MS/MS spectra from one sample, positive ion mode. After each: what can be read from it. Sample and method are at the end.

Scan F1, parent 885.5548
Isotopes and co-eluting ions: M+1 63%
473.1888,3;474.2037,2;475.2126,3;519.2401,10 [C32H31N4O3+];547.2344,100 [C33H31N4O4+];579.2607,16 [C34H35N4O5+];606.2474,17 [C35H34N4O6+•];607.2555,89 [C35H35N4O6+];797.5344,3;825.5320,18 [C53H69N4O4+];857.5575,10 [C54H73N4O5+];885.5530,82 [C55H73N4O6+ (precursor)]
Annotation?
Tentatively Pheophytin-b, C=Cc1c(C)c2cc3nc(c4c5[nH]c(cc6nc(cc1[nH]2)C(C=O)=C6CC)c(C)c5C(=O)C4C(=O)OC)C(CCC(=O)OCC=C(C)CCCC(C)CCCC(C)CCCC(C)C)C3C or a related isomer (C55H72N4O6, [M+H]+). Likely class: Tetrapyrroles and derivatives. Confidence 0.65. Observed at 6.2 min. Energy setting: 30.
Chance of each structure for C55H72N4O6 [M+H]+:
  Pheophytin-b, C=Cc1c(C)c2cc3nc(c4c5[nH]c(cc6nc(cc1[nH]2)C(C=O)=C6CC)c(C)c5C(=O)C4C(=O)OC)C(CCC(=O)OCC=C(C)CCCC(C)CCCC(C)CCCC(C)C)C3C (65%)
  something else (35%)

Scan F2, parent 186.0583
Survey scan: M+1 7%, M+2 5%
93.0575,1 [C6H7N+•];106.0653,6 [C7H8N+];168.0477,2 [C8H10NOS+];186.0583,100 [C8H12NO2S+ (precursor)]
Annotation?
Ion formula probably C8H12NO2S+. The call may need more than this one scan. Confidence 0.74. Observed at 6.2 min. Energy setting: 30.

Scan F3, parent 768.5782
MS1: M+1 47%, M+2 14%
81.0700,2;85.0649,4 [C5H9O+];91.0543,14 [C7H7+];95.0856,3;105.0699,3;133.1013,100 [C10H13+];135.0813,2;147.0806,4;151.0754,3;153.0911,13 [C9H13O2+];171.1019,9 [C9H15O3+];267.2692,2;437.3646,3;455.3734,4;751.5513,3
Identity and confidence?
C47H78NO7+; most likely C47H74O7 as [M+NH4]+. No structure assigned. Confidence 0.81. Observed at 6.3 min. Energy setting: 30.
Chance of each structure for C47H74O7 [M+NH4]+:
  CCCCCCCCCCCCCCCCCC(=O)OCC(O)C1OC(c2ccc(CCC)cc2)OC2C(CCC)OC(c3ccc(CCC)cc3)OC12 (in silico) (8%)
  CCCCCCCCCCCCCCCCCC(=O)OC(CO)C1OC(c2ccc(CCC)cc2)OC2C(CCC)OC(c3ccc(CCC)cc3)OC12 (in silico) (5%)
  something else (87%)

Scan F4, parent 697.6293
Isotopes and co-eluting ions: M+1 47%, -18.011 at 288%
81.0700,80 [C6H9+];93.0700,33 [C7H9+];95.0856,88 [C7H11+];105.0700,19 [C8H9+];107.0856,53 [C8H11+];109.1013,75 [C8H13+];119.0857,34 [C9H11+];121.1013,52;123.1170,41 [C9H15+];133.1013,24 [C10H13+];135.1170,47 [C10H15+];147.1170,30 [C11H15+];149.1326,54 [C11H17+];159.1170,23 [C12H15+];161.1327,29 [C12H17+];163.1482,36 [C12H19+];175.1484,23 [C13H19+];177.1639,20 [C13H21+];189.1639,25 [C14H21+];203.1797,20 [C15H23+];679.6181,31 [C50H79+];697.6296,100 [C50H81O+ (precursor)]
What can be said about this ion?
Ion formula probably C50H81O+. Confidence 0.69. Observed at 6.3 min. Energy setting: 30.

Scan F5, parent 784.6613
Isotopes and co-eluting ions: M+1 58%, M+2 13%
79.0544,5 [C6H7+];81.0700,30 [C6H9+];93.0700,8 [C7H9+];95.0856,23 [C7H11+];105.0700,4 [C8H9+];107.0856,11 [C8H11+];109.1014,14 [C8H13+];119.0856,6 [C9H11+];121.1014,13;123.1171,10 [C9H15+];135.1170,9 [C10H15+];137.1324,5 [C10H17+];147.1173,5 [C11H15+];149.1328,9 [C11H17+];151.0755,100 [C9H11O2+];161.1325,5 [C12H17+];163.1481,5 [C12H19+];184.0734,9;189.0911,6 [C12H13O2+];191.1069,6 [C12H15O2+];203.1065,7 [C13H15O2+];217.1225,5 [C14H17O2+]
Which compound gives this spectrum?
Ion formula probably C53H86NO3+. Confidence 0.58. Observed at 6.3 min. Energy setting: 30.

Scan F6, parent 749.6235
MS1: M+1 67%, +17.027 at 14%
81.0700,27 [C6H9+];93.0701,8 [C7H9+];95.0857,25 [C7H11+];107.0857,12 [C8H11+];109.1013,19 [C8H13+];119.0857,7 [C9H11+];121.1014,13;123.1170,10 [C9H15+];133.1013,6 [C10H13+];135.1170,11 [C10H15+];137.1328,7 [C10H17+];147.1170,6 [C11H15+];149.1327,11 [C11H17+];151.0755,100 [C9H11O2+];161.1326,6 [C12H17+];163.1483,8 [C12H19+];175.1486,5 [C13H19+];189.0912,8 [C12H13O2+];191.1069,9 [C12H15O2+];203.1069,8 [C13H15O2+];217.1228,6 [C14H17O2+];749.6237,41 [C53H81O2+ (precursor)]
Best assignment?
Ion formula probably C53H81O2+. Likely class: Prenol lipids. Confidence 0.76. Observed at 6.3 min. Energy setting: 30.
Chance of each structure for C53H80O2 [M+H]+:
  Plastoquinone, CC(C)=CCCC(C)=CCCC(C)=CCCC(C)=CCCC(C)=CCCC(C)=CCCC(C)=CCCC(C)=CCCC(C)=CCC1=CC(=O)C(C)=C(C)C1=O (23%)
  CC(C)=CCCC(C)=CCCC(C)=CCCC(C)=CCCC(C)=CCCC=C(C)CCC(C)=CCCC(C)=CCCC(C)=CCC1=CC(=O)C(C)=C(C)C1=O (4%)
  something else (73%)

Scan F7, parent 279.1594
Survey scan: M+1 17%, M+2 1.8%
149.0235,100 [C8H5O3+];205.0856,2
Which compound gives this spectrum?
Tentatively Dibutyl phthalate, CCCCOC(=O)c1ccccc1C(=O)OCCCC or a related isomer (C16H22O4, [M+H]+). Likely class: Benzene and substituted derivatives. Confidence 0.69. Observed at 6.3 min. Energy setting: 30.
Chance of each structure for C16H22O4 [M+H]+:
  Dibutyl phthalate, CCCCOC(=O)c1ccccc1C(=O)OCCCC (48%)
  Diisobutyl phthalate, CC(C)COC(=O)c1ccccc1C(=O)OCC(C)C (7%)
  Octyl hydrogen phthalate, CCCCCCCCOC(=O)c1ccccc1C(=O)O (5%)
  MEHP, CCCCC(CC)COC(=O)c1ccccc1C(=O)O (4%)
  something else (36%)

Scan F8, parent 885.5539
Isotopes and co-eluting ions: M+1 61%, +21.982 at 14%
473.1954,3;474.2041,2;475.2130,3;519.2402,9 [C32H31N4O3+];547.2343,73 [C33H31N4O4+];579.2607,11 [C34H35N4O5+];606.2477,12 [C35H34N4O6+•];607.2554,100 [C35H35N4O6+];857.5573,10 [C54H73N4O5+];885.5526,12 [C55H73N4O6+ (precursor)]
What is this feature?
Tentatively Pheophytin-b, C=Cc1c(C)c2cc3nc(c4c5[nH]c(cc6nc(cc1[nH]2)C(C=O)=C6CC)c(C)c5C(=O)C4C(=O)OC)C(CCC(=O)OCC=C(C)CCCC(C)CCCC(C)CCCC(C)C)C3C or a related isomer (C55H72N4O6, [M+H]+). Likely class: Tetrapyrroles and derivatives. Confidence 0.66. Observed at 6.3 min. Energy setting: 30.
Chance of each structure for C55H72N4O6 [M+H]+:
  Pheophytin-b, C=Cc1c(C)c2cc3nc(c4c5[nH]c(cc6nc(cc1[nH]2)C(C=O)=C6CC)c(C)c5C(=O)C4C(=O)OC)C(CCC(=O)OCC=C(C)CCCC(C)CCCC(C)CCCC(C)C)C3C (66%)
  something else (34%)

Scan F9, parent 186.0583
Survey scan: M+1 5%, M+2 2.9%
93.0574,1 [C6H7N+•];106.0653,6 [C7H8N+];168.0477,2 [C8H10NOS+];186.0582,100 [C8H12NO2S+ (precursor)]
What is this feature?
Ion formula probably C8H12NO2S+. The call may need more than this one scan. Confidence 0.74. Observed at 6.3 min. Energy setting: 30.

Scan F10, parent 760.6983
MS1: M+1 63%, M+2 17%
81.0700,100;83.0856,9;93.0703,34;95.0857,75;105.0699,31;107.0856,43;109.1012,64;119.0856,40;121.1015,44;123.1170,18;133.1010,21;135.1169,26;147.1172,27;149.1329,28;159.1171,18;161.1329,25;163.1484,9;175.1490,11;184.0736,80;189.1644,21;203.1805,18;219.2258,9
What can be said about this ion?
Small ions: 163.1484 C12H19+, 161.1329 C12H17+, 159.1171 C12H15+, 149.1329 C11H17+, 147.1172 C11H15+, 135.1169 C10H15+, 133.1010 C10H13+, 123.1170 C9H15+, 119.0856 C9H11+, 109.1012 C8H13+, 107.0856 C8H11+, 105.0699 C8H9+, 95.0857 C7H11+, 93.0703 C7H9+, 83.0856 C6H11+, 81.0700 C6H9+. Observed at 6.3 min. Energy setting: 30.

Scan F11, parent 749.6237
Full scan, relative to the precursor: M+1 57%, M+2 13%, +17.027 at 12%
81.0700,40 [C6H9+];93.0701,10 [C7H9+];95.0857,31 [C7H11+];107.0857,13 [C8H11+];109.1014,23 [C8H13+];119.0857,8 [C9H11+];121.1013,16;123.1170,13 [C9H15+];133.1012,7 [C10H13+];135.1170,11 [C10H15+];137.1328,8 [C10H17+];147.1169,8 [C11H15+];149.1326,14 [C11H17+];151.0756,100 [C9H11O2+];159.1170,6 [C12H15+];161.1326,8 [C12H17+];163.1483,10 [C12H19+];189.0911,7 [C12H13O2+];191.1067,7 [C12H15O2+];203.1070,8 [C13H15O2+];217.1226,6 [C14H17O2+];749.6243,49 [C53H81O2+ (precursor)]
Annotation?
Ion formula probably C53H81O2+. Likely class: Prenol lipids. Confidence 0.76. Observed at 6.3 min. Energy setting: 30.
Chance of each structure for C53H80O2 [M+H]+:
  Plastoquinone, CC(C)=CCCC(C)=CCCC(C)=CCCC(C)=CCCC(C)=CCCC(C)=CCCC(C)=CCCC(C)=CCCC(C)=CCC1=CC(=O)C(C)=C(C)C1=O (23%)
  CC(C)=CCCC(C)=CCCC(C)=CCCC(C)=CCCC(C)=CCCC=C(C)CCC(C)=CCCC(C)=CCCC(C)=CCC1=CC(=O)C(C)=C(C)C1=O (4%)
  something else (73%)

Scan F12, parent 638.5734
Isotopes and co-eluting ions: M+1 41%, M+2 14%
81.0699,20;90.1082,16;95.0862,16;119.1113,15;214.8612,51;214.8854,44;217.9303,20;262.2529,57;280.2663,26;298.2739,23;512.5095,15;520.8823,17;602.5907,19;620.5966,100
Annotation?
Ion formula C39H76NO5+; adduct and structure open. A better scan would help confirm this. Some main peaks are unassigned, so the spectrum may be mixed. Observed at 6.3 min. Energy setting: 30.

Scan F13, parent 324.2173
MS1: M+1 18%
78.9682,2;149.0236,100 [C8H5O3+];179.9028,3;205.0863,16;219.2307,6
What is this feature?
[M+NH4]+ of C18H26O4; probably Dipentyl phthalate, CCCCCOC(=O)c1ccccc1C(=O)OCCCCC or a near isomer. Likely class: Benzene and substituted derivatives. Confidence 0.83. Observed at 6.3 min. Energy setting: 30.

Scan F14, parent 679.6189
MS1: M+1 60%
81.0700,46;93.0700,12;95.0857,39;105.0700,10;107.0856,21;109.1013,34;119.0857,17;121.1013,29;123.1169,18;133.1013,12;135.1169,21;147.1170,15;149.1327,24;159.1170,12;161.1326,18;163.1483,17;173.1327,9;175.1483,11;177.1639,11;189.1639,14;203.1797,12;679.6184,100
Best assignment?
Ranked ion formulas (unconfirmed): C50H79+, score 0.83. Top candidate: [M+H]+ of C50H78. Assuming C50H79+: main product ions: 203.1797 C15H23+, 189.1639 C14H21+, 177.1639 C13H21+, 175.1483 C13H19+, 173.1327 C13H17+, 163.1483 C12H19+, 161.1326 C12H17+, 159.1170 C12H15+, 149.1327 C11H17+, 147.1170 C11H15+, 135.1169 C10H15+, 133.1013 C10H13+, 123.1169 C9H15+, 119.0857 C9H11+, 109.1013 C8H13+, 107.0856 C8H11+, 105.0700 C8H9+, 95.0857 C7H11+, 93.0700 C7H9+, 81.0700 C6H9+. Observed at 6.3 min. Energy setting: 30.

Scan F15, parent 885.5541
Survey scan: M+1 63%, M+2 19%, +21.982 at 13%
473.1943,2;474.2074,2;475.2134,3;519.2404,9 [C32H31N4O3+];547.2349,71 [C33H31N4O4+];579.2606,11 [C34H35N4O5+];606.2476,12 [C35H34N4O6+•];607.2559,100 [C35H35N4O6+];857.5590,9 [C54H73N4O5+];885.5506,4 [C55H73N4O6+ (precursor)]
Identity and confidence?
Tentatively Pheophytin-b, C=Cc1c(C)c2cc3nc(c4c5[nH]c(cc6nc(cc1[nH]2)C(C=O)=C6CC)c(C)c5C(=O)C4C(=O)OC)C(CCC(=O)OCC=C(C)CCCC(C)CCCC(C)CCCC(C)C)C3C or a related isomer (C55H72N4O6, [M+H]+). Likely class: Tetrapyrroles and derivatives. Confidence 0.66. Observed at 6.3 min. Energy setting: 30.
Chance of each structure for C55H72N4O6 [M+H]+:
  Pheophytin-b, C=Cc1c(C)c2cc3nc(c4c5[nH]c(cc6nc(cc1[nH]2)C(C=O)=C6CC)c(C)c5C(=O)C4C(=O)OC)C(CCC(=O)OCC=C(C)CCCC(C)CCCC(C)CCCC(C)C)C3C (66%)
  something else (34%)

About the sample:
Source: Arabidopsis thaliana
Acquired on: Thermo Q Exactive HF hybrid Orbitrap
Material: plant tissue
Method: lipidomics, CSH C18, positive mode
Study: Arabidopsis Nit1 knockout metabolomics
